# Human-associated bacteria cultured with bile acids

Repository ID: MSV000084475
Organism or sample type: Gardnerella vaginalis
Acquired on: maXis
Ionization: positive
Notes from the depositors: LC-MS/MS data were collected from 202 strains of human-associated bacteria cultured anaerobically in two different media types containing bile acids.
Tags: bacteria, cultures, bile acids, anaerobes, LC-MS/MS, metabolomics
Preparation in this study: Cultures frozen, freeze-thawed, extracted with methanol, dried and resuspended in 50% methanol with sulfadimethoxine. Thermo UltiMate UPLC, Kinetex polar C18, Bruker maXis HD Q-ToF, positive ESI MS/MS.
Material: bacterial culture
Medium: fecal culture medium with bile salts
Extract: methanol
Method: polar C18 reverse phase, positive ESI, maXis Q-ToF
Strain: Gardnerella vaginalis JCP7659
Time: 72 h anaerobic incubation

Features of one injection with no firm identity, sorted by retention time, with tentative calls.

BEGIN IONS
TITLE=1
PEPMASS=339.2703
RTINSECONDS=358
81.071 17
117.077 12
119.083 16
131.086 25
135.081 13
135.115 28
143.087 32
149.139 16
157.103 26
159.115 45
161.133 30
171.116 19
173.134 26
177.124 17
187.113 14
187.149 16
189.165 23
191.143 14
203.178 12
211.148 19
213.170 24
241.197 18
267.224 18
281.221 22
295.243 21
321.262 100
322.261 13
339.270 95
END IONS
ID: Ion formula probably C24H35O+. This scan alone may not settle the call.

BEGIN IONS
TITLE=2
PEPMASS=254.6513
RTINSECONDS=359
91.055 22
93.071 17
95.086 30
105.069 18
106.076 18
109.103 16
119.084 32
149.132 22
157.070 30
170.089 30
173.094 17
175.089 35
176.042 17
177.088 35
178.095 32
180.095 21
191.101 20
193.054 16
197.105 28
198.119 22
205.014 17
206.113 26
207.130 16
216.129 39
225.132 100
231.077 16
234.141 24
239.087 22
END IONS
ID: No confident match or formula.

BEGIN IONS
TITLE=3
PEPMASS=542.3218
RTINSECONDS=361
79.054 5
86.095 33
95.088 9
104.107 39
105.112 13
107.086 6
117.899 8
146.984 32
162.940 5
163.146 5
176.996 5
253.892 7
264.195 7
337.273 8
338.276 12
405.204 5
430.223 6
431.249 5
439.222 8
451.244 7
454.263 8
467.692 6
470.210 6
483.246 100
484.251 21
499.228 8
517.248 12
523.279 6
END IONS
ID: Tentatively the lipid LPC 18:2 (C26H50NO7P, [M+Na]+).
Assigned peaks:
  483.246 C23H41NaO7P+ (loss of C3H9N)
  439.222 C21H37NaO6P+
  405.204 C19H34O7P+
  264.195 C16H26NO2+
  162.940 CHNaO6P+
  146.984 C4H4O4P+
  107.086 C8H11+
  104.107 C5H14NO+
  79.054 C6H7+

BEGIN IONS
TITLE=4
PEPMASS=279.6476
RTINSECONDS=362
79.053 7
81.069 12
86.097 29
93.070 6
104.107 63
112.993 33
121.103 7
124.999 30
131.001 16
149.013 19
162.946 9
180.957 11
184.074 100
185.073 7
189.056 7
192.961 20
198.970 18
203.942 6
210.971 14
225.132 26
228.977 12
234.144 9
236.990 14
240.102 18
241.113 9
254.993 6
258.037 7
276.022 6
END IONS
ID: Fragments with one fitting formula: 79.053 C6H7+.

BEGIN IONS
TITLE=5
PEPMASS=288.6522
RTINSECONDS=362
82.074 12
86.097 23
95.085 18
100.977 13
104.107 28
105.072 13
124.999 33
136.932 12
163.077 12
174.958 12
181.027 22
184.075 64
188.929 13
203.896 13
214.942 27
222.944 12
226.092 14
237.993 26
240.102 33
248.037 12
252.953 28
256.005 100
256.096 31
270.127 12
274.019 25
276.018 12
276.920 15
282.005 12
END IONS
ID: Fragments with one fitting formula: 86.097 C5H12N+.

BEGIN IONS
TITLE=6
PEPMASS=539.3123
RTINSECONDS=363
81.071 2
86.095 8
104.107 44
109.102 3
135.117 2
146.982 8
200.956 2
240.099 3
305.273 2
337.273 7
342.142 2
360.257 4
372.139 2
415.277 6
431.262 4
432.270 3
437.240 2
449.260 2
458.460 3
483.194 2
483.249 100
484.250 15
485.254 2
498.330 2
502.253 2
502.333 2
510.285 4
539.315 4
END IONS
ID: Neutral losses: C4H8 to 483.249. Fragments with one fitting formula: 104.107 C5H14NO+.

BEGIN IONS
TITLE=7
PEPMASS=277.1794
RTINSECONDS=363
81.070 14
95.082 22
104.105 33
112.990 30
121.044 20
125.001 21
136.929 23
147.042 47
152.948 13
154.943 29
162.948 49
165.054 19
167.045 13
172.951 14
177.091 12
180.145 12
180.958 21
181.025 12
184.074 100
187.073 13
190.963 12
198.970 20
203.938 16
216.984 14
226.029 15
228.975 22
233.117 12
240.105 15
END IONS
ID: Fragments with one fitting formula: 81.070 C6H9+.

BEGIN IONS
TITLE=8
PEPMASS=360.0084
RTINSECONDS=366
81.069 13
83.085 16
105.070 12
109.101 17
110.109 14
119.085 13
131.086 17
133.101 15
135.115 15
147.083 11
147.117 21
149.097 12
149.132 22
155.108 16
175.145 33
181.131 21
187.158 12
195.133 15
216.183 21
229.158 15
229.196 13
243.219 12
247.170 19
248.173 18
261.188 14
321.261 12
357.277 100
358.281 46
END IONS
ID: Fragments with one fitting formula: 155.108 C9H15O2+, 149.132 C11H17+, 147.117 C11H15+, 133.101 C10H13+, 131.086 C10H11+, 119.085 C9H11+, 109.101 C8H13+, 105.070 C8H9+, 83.085 C6H11+, 81.069 C6H9+.

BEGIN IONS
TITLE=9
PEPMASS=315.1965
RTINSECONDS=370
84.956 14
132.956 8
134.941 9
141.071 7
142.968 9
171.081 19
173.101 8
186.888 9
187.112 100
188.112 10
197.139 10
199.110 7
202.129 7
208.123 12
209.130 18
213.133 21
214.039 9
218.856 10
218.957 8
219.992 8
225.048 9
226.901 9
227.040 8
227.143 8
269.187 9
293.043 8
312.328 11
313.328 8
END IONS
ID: [M+H]+ of C20H26O3; a weak lead is CC(C)c1ccc2c(c1)C(=O)CC1C(C)(C(=O)O)CCCC21C or something close to it. Likely class: Prenol lipids.
Assigned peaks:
  227.143 C16H19O+ (loss of C4H8O2)
  187.112 C13H15O+
  171.081 C12H11O+
Ranked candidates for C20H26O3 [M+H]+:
  CC(C)c1ccc2c(c1)C(=O)CC1C(C)(C(=O)O)CCCC21C: 45%
  CCc1c(C)ccc2c1C(=O)CC1C(C)(C(=O)O)CCCC21C: 4%
  not listed: 51%

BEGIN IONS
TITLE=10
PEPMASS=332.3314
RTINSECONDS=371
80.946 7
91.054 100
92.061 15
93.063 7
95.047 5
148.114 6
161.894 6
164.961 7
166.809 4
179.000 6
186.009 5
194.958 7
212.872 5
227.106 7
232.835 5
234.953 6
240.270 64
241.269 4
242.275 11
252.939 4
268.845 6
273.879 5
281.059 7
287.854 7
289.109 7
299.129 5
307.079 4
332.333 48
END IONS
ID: [M]+ of C23H42N; a weak lead is Benzyl-dimethyl-tetradecylammonium, CCCCCCCCCCCCCC[N+](C)(C)Cc1ccccc1 or something close to it. Likely class: Benzene and substituted derivatives.
Assigned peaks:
  332.333 C23H42N+ (precursor)
  240.270 C16H34N+ (loss of C7H8)
  92.061 C7H8+•
  91.054 C7H7+
Ranked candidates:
  Benzyl-dimethyl-tetradecylammonium, CCCCCCCCCCCCCC[N+](C)(C)Cc1ccccc1 as [M]+: 56%
  N-benzylhexadecan-1-amine, CCCCCCCCCCCCCCCCNCc1ccccc1 as [M+H]+: 6%
  Piptamine(antibiotic), CCCCCCCCCCCCCCCN(C)Cc1ccccc1 as [M+H]+: 6%
  not listed: 32%

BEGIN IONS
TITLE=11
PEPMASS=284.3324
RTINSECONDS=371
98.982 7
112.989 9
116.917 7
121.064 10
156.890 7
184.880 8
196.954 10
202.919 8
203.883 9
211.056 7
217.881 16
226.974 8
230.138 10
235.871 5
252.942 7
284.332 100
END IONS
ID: Ion formula probably C19H42N+. This scan alone may not settle the call.

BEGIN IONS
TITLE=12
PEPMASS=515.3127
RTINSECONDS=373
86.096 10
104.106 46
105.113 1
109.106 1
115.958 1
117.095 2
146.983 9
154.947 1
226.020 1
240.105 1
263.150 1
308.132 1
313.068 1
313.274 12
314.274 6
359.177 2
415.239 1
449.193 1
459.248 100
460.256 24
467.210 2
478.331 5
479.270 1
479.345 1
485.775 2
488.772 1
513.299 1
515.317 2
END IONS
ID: Neutral losses: C4H8 to 459.248. Fragments with one fitting formula: 104.106 C5H14NO+, 86.096 C5H12N+.

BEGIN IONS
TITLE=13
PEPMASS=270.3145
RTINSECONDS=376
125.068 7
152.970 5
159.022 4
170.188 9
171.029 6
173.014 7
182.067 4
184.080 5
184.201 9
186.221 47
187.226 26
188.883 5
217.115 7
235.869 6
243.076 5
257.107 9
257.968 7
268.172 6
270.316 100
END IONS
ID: Composition C18H40N+; not identified further. This scan alone may not settle the call.

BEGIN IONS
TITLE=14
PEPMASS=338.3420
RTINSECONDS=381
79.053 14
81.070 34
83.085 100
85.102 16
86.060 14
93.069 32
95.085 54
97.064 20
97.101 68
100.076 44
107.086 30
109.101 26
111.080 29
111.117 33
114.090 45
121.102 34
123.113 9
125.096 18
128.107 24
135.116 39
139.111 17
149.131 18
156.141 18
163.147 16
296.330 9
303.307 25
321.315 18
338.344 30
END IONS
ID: Tentatively the lipid FA 22:1 amide (C22H43NO, [M+H]+).
Assigned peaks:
  338.344 C22H44NO+ (precursor)
  321.315 C22H41O+ (loss of NH3)
  296.330 C20H42N+ (loss of C2H2O)
  135.116 C10H15+
  128.107 C7H14NO+
  125.096 C8H13O+
  114.090 C6H12NO+
  111.117 C8H15+
  111.080 C7H11O+
  109.101 C8H13+
  107.086 C8H11+
  100.076 C5H10NO+
  97.101 C7H13+
  97.064 C6H9O+
  95.085 C7H11+
  86.060 C4H8NO+
  85.102 C6H13+
  83.085 C6H11+
  81.070 C6H9+
  79.053 C6H7+

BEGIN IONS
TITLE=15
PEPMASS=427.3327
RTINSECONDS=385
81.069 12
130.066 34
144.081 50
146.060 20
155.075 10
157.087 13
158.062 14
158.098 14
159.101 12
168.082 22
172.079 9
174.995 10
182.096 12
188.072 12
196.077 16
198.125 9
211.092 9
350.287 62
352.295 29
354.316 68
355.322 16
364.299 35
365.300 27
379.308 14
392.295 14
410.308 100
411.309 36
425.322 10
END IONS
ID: Ion formula probably C27H43N2O2+. This scan alone may not settle the call.

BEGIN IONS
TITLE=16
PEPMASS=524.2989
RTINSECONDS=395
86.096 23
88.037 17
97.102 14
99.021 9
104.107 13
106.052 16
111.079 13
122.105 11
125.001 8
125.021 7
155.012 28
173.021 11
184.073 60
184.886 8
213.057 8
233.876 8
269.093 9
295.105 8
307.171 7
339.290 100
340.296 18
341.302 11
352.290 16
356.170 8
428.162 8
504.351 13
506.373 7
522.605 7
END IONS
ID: Likely formula C24H46NO9P ([M+H]+, ion C24H47NO9P+).
Assigned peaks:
  339.290 C21H39O3+
  269.093 C13H18O4P+
  184.073 C5H15NO4P+
  173.021 C3H10O6P+
  111.079 C7H11O+
  104.107 C5H14NO+
  99.021 CH8O3P+
  86.096 C5H12N+

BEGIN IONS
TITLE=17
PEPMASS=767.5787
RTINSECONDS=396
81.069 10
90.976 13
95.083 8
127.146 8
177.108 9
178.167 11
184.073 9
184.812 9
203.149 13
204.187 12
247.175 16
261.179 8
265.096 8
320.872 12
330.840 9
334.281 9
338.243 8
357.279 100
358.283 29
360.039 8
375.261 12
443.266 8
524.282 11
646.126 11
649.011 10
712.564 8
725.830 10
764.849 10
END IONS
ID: Composition C48H79O7+; not identified further. This scan alone may not settle the call.

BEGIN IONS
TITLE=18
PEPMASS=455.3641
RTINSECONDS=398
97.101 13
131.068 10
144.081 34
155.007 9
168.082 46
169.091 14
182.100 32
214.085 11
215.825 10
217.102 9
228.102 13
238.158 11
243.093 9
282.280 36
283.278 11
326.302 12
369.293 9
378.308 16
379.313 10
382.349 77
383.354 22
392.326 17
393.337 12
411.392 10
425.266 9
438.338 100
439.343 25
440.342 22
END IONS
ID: Ion formula probably C29H47N2O2+.
Assigned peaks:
  440.342 C28H44N2O2+•
  438.338 C29H44NO2+ (loss of NH3)
  393.337 C28H43N+•
  382.349 C27H44N+ (loss of C2H3NO2)
  379.313 C26H39N2+ (loss of C3H8O2)
  282.280 C18H36NO+
  238.158 C17H20N+
  228.102 C14H14NO2+
  217.102 C17H13+
  214.085 C13H12NO2+
  168.082 C12H10N+
  144.081 C10H10N+
  97.101 C7H13+

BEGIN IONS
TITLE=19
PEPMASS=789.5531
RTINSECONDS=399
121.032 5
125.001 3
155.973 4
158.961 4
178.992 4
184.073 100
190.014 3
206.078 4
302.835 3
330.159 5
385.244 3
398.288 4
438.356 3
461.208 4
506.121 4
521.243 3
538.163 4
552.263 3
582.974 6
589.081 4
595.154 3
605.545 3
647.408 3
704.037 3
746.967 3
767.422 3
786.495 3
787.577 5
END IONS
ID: Tentatively the lipid SM 40:8;O3 (C45H77N2O7P, [M+H]+).
Assigned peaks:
  461.208 C25H34O6P+
  184.073 C5H15NO4P+
